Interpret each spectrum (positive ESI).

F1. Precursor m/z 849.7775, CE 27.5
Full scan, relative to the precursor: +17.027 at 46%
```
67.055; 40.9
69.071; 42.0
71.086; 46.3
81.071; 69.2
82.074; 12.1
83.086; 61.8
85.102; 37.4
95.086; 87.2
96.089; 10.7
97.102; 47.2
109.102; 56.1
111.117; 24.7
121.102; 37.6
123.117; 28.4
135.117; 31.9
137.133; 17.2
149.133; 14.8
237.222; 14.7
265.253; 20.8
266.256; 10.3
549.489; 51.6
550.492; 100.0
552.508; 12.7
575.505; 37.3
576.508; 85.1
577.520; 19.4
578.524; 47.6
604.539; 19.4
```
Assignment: Ion formula C53H102NO6+; adduct and structure open. Class: Glycerolipids. What was isolated is the M+1 isotope of that ion. It comes off at 22.8 min.

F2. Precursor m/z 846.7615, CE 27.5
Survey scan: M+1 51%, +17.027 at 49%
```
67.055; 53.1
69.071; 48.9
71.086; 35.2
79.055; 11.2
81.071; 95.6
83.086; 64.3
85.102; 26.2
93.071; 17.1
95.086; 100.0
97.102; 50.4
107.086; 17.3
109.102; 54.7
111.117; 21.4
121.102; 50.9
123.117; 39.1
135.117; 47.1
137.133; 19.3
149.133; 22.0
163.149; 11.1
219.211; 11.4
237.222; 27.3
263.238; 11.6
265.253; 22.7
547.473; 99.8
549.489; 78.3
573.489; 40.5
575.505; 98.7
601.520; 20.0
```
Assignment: Low-mass fragments fit 163.149 C12H19+, 111.117 C8H15+, 109.102 C8H13+, 107.086 C8H11+, 97.102 C7H13+, 95.086 C7H11+, 93.071 C7H9+, 85.102 C6H13+, 83.086 C6H11+, 81.071 C6H9+, 79.055 C6H7+, 71.086 C5H11+, 69.071 C5H9+, 67.055 C5H7+. No confident formula. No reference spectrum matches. It comes off at 22.8 min.

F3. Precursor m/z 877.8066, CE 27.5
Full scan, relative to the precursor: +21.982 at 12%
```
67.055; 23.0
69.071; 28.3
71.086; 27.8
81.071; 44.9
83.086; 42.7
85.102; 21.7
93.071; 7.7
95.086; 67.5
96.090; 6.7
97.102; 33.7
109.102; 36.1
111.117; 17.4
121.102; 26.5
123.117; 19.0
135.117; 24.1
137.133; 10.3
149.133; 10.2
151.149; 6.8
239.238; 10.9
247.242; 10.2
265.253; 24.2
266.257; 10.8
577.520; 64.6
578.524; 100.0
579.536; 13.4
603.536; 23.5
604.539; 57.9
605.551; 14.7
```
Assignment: Ion formula C55H106NO6+; adduct and structure open. Class: Glycerolipids. What was isolated is the M+1 isotope of that ion. It comes off at 22.8 min.

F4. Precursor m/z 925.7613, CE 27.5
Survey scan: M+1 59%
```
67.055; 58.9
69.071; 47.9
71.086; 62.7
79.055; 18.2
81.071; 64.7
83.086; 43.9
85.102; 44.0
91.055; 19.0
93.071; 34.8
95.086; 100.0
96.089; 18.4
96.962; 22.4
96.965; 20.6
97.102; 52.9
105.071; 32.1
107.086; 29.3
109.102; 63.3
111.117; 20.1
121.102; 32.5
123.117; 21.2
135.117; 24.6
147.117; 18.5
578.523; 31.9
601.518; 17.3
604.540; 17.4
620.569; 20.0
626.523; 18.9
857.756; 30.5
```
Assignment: Tentative composition C57H106KO6+. It comes off at 22.9 min.
Assigned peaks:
67.055 = C5H7+
69.071 = C5H9+
71.086 = C5H11+
79.055 = C6H7+
81.071 = C6H9+
83.086 = C6H11+
85.102 = C6H13+
91.055 = C7H7+
93.071 = C7H9+
95.086 = C7H11+
97.102 = C7H13+
105.071 = C8H9+
107.086 = C8H11+
109.102 = C8H13+
111.117 = C8H15+
147.117 = C11H15+
578.523 = C39H71K+•
620.569 = C42H77K+•

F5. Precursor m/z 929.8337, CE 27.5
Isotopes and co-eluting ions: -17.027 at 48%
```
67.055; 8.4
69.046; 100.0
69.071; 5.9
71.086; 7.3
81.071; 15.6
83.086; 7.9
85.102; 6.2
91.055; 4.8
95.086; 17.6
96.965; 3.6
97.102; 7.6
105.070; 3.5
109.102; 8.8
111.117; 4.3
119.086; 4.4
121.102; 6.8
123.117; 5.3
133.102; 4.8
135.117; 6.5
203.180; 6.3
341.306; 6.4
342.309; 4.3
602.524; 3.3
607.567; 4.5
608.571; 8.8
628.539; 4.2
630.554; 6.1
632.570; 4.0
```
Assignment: Ion formula C59H110NO6+; adduct and structure open. What was isolated is the M+1 isotope of that ion. It comes off at 22.9 min.

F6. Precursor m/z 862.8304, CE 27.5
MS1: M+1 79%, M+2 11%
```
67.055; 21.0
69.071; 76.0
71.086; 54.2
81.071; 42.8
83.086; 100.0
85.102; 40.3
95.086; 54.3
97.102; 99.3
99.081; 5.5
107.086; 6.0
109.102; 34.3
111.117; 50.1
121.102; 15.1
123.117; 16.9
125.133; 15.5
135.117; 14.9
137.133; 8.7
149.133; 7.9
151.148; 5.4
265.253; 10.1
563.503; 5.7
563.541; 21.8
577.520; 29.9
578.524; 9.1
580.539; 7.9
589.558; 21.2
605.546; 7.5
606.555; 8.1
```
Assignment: Low-mass fragments fit 151.148 C11H19+, 125.133 C9H17+, 111.117 C8H15+, 109.102 C8H13+, 107.086 C8H11+, 99.081 C6H11O+, 97.102 C7H13+, 95.086 C7H11+, 85.102 C6H13+, 83.086 C6H11+, 81.071 C6H9+, 71.086 C5H11+, 69.071 C5H9+, 67.055 C5H7+. No confident formula. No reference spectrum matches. It comes off at 22.9 min.

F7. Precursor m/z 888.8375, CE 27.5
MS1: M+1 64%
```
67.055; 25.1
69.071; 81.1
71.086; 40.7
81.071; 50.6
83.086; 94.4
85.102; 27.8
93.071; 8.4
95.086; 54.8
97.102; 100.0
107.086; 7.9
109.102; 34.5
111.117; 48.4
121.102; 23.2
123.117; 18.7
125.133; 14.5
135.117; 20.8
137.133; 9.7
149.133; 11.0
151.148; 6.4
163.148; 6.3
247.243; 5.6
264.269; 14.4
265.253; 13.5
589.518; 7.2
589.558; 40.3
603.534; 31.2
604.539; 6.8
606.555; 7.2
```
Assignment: Tentative composition C57H110NO5+. It comes off at 22.9 min.
Assigned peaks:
67.055 = C5H7+
69.071 = C5H9+
71.086 = C5H11+
81.071 = C6H9+
83.086 = C6H11+
85.102 = C6H13+
93.071 = C7H9+
95.086 = C7H11+
97.102 = C7H13+
107.086 = C8H11+
109.102 = C8H13+
111.117 = C8H15+
125.133 = C9H17+
151.148 = C11H19+
163.148 = C12H19+
247.243 = C18H31+
264.269 = C18H34N+
265.253 = C18H33O+
589.558 = C39H73O3+

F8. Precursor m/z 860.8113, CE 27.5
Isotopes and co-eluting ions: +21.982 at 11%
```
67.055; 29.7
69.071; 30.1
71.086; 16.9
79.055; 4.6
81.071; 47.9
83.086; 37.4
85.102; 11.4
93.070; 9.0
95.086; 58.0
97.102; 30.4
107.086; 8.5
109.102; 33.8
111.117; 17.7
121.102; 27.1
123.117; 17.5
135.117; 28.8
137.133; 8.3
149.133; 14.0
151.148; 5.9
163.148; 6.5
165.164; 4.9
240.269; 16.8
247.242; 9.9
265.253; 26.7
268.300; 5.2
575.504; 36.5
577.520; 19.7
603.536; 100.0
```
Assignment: Likely formula C55H102O5 ([M+NH4]+, ion C55H106NO5+). It comes off at 22.9 min.
Assigned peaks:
67.055 = C5H7+
69.071 = C5H9+
71.086 = C5H11+
79.055 = C6H7+
81.071 = C6H9+
83.086 = C6H11+
85.102 = C6H13+
93.070 = C7H9+
95.086 = C7H11+
97.102 = C7H13+
107.086 = C8H11+
109.102 = C8H13+
111.117 = C8H15+
151.148 = C11H19+
163.148 = C12H19+
165.164 = C12H21+
240.269 = C16H34N+
247.242 = C18H31+
265.253 = C18H33O+
575.504 = C37H67O4+
577.520 = C37H69O4+
603.536 = C39H71O4+

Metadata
Organism: Homo sapiens
Mass spectrometer: Thermo Q Exactive Orbitrap
Extract: hexane phase (neutral lipids)
Clinical group: healthy
Material: adipose tissue
Sample metadata: extraction phase: HEX; sample source: Gluteal WAT
Dataset: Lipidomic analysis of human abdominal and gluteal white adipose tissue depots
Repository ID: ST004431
